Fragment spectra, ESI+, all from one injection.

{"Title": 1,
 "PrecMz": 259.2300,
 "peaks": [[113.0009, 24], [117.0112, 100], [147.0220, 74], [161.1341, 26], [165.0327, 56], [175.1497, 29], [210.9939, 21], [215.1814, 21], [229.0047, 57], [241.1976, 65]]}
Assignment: Not annotated. tR 1279 s.

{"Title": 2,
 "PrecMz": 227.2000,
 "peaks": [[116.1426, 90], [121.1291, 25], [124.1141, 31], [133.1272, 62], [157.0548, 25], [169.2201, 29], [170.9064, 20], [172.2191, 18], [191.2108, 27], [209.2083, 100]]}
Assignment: Unknown. tR 1279 s.

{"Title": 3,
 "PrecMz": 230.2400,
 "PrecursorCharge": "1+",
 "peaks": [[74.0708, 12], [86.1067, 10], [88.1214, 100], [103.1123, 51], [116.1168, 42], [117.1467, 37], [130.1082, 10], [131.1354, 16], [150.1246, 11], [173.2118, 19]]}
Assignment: Unknown. tR 1297 s.

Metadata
Sample origin: Mus musculus
Mass spectrometer: LTQ Orbitrap Velos
Study design: Lipidomics of mouse dendritic cells infected with wild-type West Nile virus (NY strain), compared with mock-inoculated and untreated cells. Cells were sampled over a time course from 0 to 24 hours with two biological replicates per condition.
Preparation in this study: Lipid extraction from about 2x10^5 dendritic cells; LC-MS in positive ion mode on an LTQ Orbitrap Velos.
Material: dendritic cells
Treatment: mock inoculum
Time: 4 h
Method: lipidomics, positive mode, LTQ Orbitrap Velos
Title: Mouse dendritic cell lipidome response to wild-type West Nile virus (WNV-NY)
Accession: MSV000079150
